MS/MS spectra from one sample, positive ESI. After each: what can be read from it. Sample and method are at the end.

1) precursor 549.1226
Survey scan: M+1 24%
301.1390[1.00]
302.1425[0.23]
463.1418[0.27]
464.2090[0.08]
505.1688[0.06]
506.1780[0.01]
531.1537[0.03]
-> Ion formula probably C25H25O14+. A better scan would help confirm this. Much of the strong signal is not assigned to this ion. Observed at 3058 s. CE 35.

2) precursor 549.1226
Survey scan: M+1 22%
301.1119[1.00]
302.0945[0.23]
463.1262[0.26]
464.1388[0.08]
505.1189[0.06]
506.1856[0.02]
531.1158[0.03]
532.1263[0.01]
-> Ion formula probably C25H25O14+. A better scan would help confirm this. Observed at 3060 s. CE 35.

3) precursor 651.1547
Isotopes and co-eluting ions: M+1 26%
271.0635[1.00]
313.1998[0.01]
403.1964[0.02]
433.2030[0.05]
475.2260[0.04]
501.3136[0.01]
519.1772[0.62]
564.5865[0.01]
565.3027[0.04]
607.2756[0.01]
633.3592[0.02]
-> Tentative formulas, best first: C21H37N2O17P2+, score 0.09. Observed at 3060 s. CE 35.

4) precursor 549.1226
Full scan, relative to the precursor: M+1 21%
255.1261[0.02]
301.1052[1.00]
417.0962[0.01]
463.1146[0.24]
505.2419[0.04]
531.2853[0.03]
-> Ion formula probably C25H25O14+. A better scan would help confirm this. Observed at 3061 s. CE 35.

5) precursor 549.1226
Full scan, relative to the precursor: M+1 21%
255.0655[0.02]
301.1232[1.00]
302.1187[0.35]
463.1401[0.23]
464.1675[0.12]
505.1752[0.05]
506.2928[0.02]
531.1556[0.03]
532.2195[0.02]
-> Ion formula probably C25H25O14+. A better scan would help confirm this. Estimated probability 0.83. Observed at 3061 s. CE 35.
Candidates, with the chance of each: Peonidin 3-(6''-malonyl-glucoside), COc1cc(-c2[o+]c3cc(O)cc(O)c3cc2OC2OC(COC(=O)CC(=O)O)C(O)C(O)C2O)ccc1O as [M]+ 0.08 | COc1c(OC2OC(COC(=O)CC(=O)O)C(O)C(O)C2O)cc2oc(-c3ccc(O)cc3)cc(=O)c2c1O as [M+H]+ 0.04 | Luteolin 4'-methyl ether 7-(6''-malonylglucoside), COc1ccc(-c2cc(=O)c3c(O)cc(OC4OC(COC(=O)CC(=O)O)C(O)C(O)C4O)cc3o2)cc1O as [M+H]+ 0.04 | Chrysoeriol 7-O-(6''-malonyl-glucoside), COc1cc(-c2cc(=O)c3c(O)cc(OC4OC(COC(=O)CC(=O)O)C(O)C(O)C4O)cc3o2)ccc1O as [M+H]+ 0.04 | none of these 0.80

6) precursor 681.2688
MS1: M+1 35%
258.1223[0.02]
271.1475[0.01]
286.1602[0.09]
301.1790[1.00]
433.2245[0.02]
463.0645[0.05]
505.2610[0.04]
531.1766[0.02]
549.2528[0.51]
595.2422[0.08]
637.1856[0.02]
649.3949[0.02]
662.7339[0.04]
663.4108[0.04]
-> Unassigned. Observed at 3062 s. CE 35.

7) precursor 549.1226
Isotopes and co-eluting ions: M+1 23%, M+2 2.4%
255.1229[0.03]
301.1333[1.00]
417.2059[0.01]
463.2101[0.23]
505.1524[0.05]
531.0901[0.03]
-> Ion formula probably C25H25O14+. A better scan would help confirm this. Much of the strong signal is not assigned to this ion. Observed at 3063 s. CE 35.

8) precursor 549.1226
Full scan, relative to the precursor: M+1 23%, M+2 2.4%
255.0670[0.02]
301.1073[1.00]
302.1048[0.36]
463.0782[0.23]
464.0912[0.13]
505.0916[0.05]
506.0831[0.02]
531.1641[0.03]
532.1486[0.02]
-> Ion formula probably C25H25O14+. A better scan would help confirm this. Estimated probability 0.83. Observed at 3063 s. CE 35.
Candidates, with the chance of each: Peonidin 3-(6''-malonyl-glucoside), COc1cc(-c2[o+]c3cc(O)cc(O)c3cc2OC2OC(COC(=O)CC(=O)O)C(O)C(O)C2O)ccc1O as [M]+ 0.08 | COc1c(OC2OC(COC(=O)CC(=O)O)C(O)C(O)C2O)cc2oc(-c3ccc(O)cc3)cc(=O)c2c1O as [M+H]+ 0.04 | Luteolin 4'-methyl ether 7-(6''-malonylglucoside), COc1ccc(-c2cc(=O)c3c(O)cc(OC4OC(COC(=O)CC(=O)O)C(O)C(O)C4O)cc3o2)cc1O as [M+H]+ 0.04 | Chrysoeriol 7-O-(6''-malonyl-glucoside), COc1cc(-c2cc(=O)c3c(O)cc(OC4OC(COC(=O)CC(=O)O)C(O)C(O)C4O)cc3o2)ccc1O as [M+H]+ 0.04 | none of these 0.80

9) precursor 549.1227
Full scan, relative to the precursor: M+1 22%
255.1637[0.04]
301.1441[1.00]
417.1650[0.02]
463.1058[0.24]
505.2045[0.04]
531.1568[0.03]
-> Ion formula probably C25H25O14+. A better scan would help confirm this. Estimated probability 0.83. Observed at 3064 s. CE 35.
Candidates, with the chance of each: Peonidin 3-(6''-malonyl-glucoside), COc1cc(-c2[o+]c3cc(O)cc(O)c3cc2OC2OC(COC(=O)CC(=O)O)C(O)C(O)C2O)ccc1O as [M]+ 0.08 | COc1c(OC2OC(COC(=O)CC(=O)O)C(O)C(O)C2O)cc2oc(-c3ccc(O)cc3)cc(=O)c2c1O as [M+H]+ 0.04 | Luteolin 4'-methyl ether 7-(6''-malonylglucoside), COc1ccc(-c2cc(=O)c3c(O)cc(OC4OC(COC(=O)CC(=O)O)C(O)C(O)C4O)cc3o2)cc1O as [M+H]+ 0.04 | Chrysoeriol 7-O-(6''-malonyl-glucoside), COc1cc(-c2cc(=O)c3c(O)cc(OC4OC(COC(=O)CC(=O)O)C(O)C(O)C4O)cc3o2)ccc1O as [M+H]+ 0.04 | none of these 0.80

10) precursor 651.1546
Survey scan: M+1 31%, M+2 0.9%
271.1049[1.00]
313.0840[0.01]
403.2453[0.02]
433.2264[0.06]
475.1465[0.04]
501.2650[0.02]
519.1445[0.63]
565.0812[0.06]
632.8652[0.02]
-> Tentative formulas, best first: C21H37N2O17P2+, score 0.10. Observed at 3064 s. CE 35.

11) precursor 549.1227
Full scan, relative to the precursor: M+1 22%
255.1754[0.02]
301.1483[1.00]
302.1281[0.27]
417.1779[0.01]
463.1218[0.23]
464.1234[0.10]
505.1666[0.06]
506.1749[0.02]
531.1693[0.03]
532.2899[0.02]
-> Losses from the precursor: C3H2O3 to 463.1218. Ion formula probably C25H25O14+. A better scan would help confirm this. Observed at 3065 s. CE 35.

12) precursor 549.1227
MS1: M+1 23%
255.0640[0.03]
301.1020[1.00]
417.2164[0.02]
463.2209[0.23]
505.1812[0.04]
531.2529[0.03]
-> Ion formula probably C25H25O14+. A better scan would help confirm this. Estimated probability 0.83. Observed at 3066 s. CE 35.
Candidates, with the chance of each: Peonidin 3-(6''-malonyl-glucoside), COc1cc(-c2[o+]c3cc(O)cc(O)c3cc2OC2OC(COC(=O)CC(=O)O)C(O)C(O)C2O)ccc1O as [M]+ 0.08 | COc1c(OC2OC(COC(=O)CC(=O)O)C(O)C(O)C2O)cc2oc(-c3ccc(O)cc3)cc(=O)c2c1O as [M+H]+ 0.04 | Luteolin 4'-methyl ether 7-(6''-malonylglucoside), COc1ccc(-c2cc(=O)c3c(O)cc(OC4OC(COC(=O)CC(=O)O)C(O)C(O)C4O)cc3o2)cc1O as [M+H]+ 0.04 | Chrysoeriol 7-O-(6''-malonyl-glucoside), COc1cc(-c2cc(=O)c3c(O)cc(OC4OC(COC(=O)CC(=O)O)C(O)C(O)C4O)cc3o2)ccc1O as [M+H]+ 0.04 | none of these 0.80

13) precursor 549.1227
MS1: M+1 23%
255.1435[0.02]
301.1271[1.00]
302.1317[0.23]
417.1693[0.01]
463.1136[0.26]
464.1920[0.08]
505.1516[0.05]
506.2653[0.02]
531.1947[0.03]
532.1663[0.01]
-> Ion formula probably C25H25O14+. A better scan would help confirm this. Observed at 3066 s. CE 35.

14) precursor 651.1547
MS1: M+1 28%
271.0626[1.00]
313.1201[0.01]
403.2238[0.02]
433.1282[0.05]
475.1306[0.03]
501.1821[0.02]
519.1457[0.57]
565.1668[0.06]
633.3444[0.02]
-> Tentative formulas, best first: C23H32N4O16P+, score 0.14. Observed at 3068 s. CE 35.

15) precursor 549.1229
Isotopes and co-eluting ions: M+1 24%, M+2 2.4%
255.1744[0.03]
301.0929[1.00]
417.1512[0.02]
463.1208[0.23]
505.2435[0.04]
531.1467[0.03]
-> Tentative formulas, best first: C23H26NaO14+, score 0.22. Observed at 3069 s. CE 35.

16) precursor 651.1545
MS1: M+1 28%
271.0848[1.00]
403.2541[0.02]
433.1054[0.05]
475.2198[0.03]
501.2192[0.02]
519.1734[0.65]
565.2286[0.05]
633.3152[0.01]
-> Ion formula probably C29H31O17+. A better scan would help confirm this. Much of the strong signal is not assigned to this ion. Observed at 3072 s. CE 35.

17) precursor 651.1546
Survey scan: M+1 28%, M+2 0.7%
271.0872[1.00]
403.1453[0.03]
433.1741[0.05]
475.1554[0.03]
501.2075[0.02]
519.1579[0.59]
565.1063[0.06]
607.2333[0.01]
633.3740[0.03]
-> Ion formula probably C29H31O17+. A better scan would help confirm this. Much of the strong signal is not assigned to this ion. Observed at 3075 s. CE 35.

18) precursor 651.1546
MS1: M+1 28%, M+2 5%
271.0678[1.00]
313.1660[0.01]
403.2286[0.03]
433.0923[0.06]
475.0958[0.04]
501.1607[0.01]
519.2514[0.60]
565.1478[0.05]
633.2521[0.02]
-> Ion formula probably C29H31O17+. A better scan would help confirm this. Observed at 3077 s. CE 35.

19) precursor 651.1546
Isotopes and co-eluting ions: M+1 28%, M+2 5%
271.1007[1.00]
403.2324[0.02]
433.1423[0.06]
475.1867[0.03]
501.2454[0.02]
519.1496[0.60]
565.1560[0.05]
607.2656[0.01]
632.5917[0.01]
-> Ion formula probably C29H31O17+. A better scan would help confirm this. Observed at 3079 s. CE 35.

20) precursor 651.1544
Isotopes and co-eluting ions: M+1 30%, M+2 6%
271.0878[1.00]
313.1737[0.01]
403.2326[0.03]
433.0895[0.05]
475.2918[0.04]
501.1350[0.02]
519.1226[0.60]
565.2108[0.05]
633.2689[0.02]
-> Ion formula probably C29H31O17+. A better scan would help confirm this. Much of the strong signal is not assigned to this ion. Observed at 3081 s. CE 35.

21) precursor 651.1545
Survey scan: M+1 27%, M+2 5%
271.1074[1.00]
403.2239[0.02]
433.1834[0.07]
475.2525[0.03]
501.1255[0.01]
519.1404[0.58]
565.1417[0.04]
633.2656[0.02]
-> Ion formula probably C29H31O17+. A better scan would help confirm this. Much of the strong signal is not assigned to this ion. Observed at 3082 s. CE 35.

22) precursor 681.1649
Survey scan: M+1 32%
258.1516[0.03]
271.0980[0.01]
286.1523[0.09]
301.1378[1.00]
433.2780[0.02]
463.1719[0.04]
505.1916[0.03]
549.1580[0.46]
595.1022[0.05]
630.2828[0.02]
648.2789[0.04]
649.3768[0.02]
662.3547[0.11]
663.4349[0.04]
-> Tentative formulas, best first: C41H27F2N2O4S+, score 0.29. Observed at 3083 s. CE 35.

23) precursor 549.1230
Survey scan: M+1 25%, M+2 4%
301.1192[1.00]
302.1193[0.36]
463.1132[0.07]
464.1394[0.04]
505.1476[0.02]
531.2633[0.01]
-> Tentative formulas, best first: C19H26N4O13P+, score 0.10. Observed at 3083 s. CE 35.

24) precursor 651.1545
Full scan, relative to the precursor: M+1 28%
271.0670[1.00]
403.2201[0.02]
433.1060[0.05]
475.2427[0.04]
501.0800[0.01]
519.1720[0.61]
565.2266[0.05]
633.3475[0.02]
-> Ion formula probably C29H31O17+. Estimated probability 0.81. Observed at 3084 s. CE 35.
Candidates, with the chance of each: O=C(O)CC(=O)OCC1OC(Oc2cc3c(O)cc(O)cc3[o+]c2-c2ccc(O)cc2)C(OC2OCC(O)C(O)C2O)C(O)C1O as [M]+ 0.16 | Malonylapiin, O=C(O)CC(=O)OCC1OC(Oc2cc(O)c3c(=O)cc(-c4ccc(O)cc4)oc3c2)C(OC2OCC(O)(CO)C2O)C(O)C1O as [M+H]+ 0.06 | none of these 0.78

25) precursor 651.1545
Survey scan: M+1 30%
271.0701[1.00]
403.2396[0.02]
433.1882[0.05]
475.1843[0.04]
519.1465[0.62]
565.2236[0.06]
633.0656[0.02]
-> Ion formula probably C29H31O17+. A better scan would help confirm this. Much of the strong signal is not assigned to this ion. Observed at 3086 s. CE 35.

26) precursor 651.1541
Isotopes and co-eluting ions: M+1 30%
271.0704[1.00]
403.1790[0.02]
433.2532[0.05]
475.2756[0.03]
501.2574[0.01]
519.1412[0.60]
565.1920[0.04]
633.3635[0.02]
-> Ion formula probably C29H31O17+. A better scan would help confirm this. Much of the strong signal is not assigned to this ion. Observed at 3088 s. CE 35.

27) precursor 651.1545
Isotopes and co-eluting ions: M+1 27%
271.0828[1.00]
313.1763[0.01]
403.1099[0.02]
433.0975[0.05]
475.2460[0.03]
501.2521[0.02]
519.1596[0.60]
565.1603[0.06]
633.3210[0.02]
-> Ion formula probably C29H31O17+. A better scan would help confirm this. Observed at 3089 s. CE 35.

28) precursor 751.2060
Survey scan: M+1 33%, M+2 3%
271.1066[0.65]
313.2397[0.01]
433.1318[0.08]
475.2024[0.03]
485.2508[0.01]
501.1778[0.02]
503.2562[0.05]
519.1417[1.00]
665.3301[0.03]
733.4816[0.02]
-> Tentative formulas, best first: C28H40N4O18P+, score 0.09. Observed at 3090 s. CE 35.

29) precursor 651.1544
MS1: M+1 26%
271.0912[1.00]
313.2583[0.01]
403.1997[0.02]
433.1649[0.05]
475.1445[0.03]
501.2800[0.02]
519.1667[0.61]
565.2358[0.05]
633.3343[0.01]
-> Ion formula probably C29H31O17+. A better scan would help confirm this. Much of the strong signal is not assigned to this ion. Observed at 3091 s. CE 35.

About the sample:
Listed for the study as a whole: Petroselinum crispum, blank sample
Mass spectrometer: LTQ-FT (Thermo Fisher Scientific)
Sample: treatment: cultivation shelf grown, 15N labeled; organism: Petroselinum crispum; tissue: shoot
Dataset: LC-MS analysis of parsley
Accession: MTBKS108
